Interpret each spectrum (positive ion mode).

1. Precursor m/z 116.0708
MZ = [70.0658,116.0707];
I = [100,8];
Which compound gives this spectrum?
Ion C5H10NO2+, likely [M+H]+ of C5H9NO2; structure open. Class: Carboxylic acids and derivatives.
Peak formulas, by exact mass: 116.0707 C5H10NO2+ (precursor); 70.0658 C4H8N+ (CH2O2 lost)
Candidates for C5H9NO2 [M+H]+, with the chance of each: Proline, O=C(O)C1CCCN1 (0.32); 2-amino-3-methylbut-3-enoic acid, C=C(C)C(N)C(=O)O (0.04); Allylglycine, C=CCC(N)C(=O)O (0.04); other (0.60)

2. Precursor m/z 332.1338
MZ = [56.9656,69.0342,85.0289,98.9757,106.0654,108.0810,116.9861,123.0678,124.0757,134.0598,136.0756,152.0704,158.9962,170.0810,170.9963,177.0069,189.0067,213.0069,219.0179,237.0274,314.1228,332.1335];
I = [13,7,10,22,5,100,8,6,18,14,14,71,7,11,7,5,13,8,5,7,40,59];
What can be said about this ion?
[M+H]+ of C14H21NO8; a weak lead is Pyridoxine + O-Hex, Cc1ncc(COC2OC(CO)C(O)C(O)C2O)c(CO)c1O or something close to it. Class: Pyridines and derivatives.
Peak formulas, by exact mass: 332.1335 C14H22NO8+ (precursor); 314.1228 C14H20NO7+ (H2O lost); 170.0810 C8H12NO3+ (C6H10O5 lost); 152.0704 C8H10NO2+ (C6H12O6 lost); 136.0756 C8H10NO+ (C6H12O7 lost); 134.0598 C8H8NO+ (C6H14O7 lost); 124.0757 C7H10NO+; 108.0810 C7H10N+; 106.0654 C7H8N+; 85.0289 C4H5O2+; 69.0342 C4H5O+
Candidates for C14H21NO8 [M+H]+, with the chance of each: Pyridoxine + O-Hex, Cc1ncc(COC2OC(CO)C(O)C(O)C2O)c(CO)c1O (0.23); Cc1ncc(COCC2OC(O)C(O)C(O)C2O)c(CO)c1O (0.06); Cc1ncc(COC2(CO)OC(CO)C(O)C2O)c(CO)c1O (0.04); other (0.67)

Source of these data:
Acquired on: Q Exactive Orbitrap
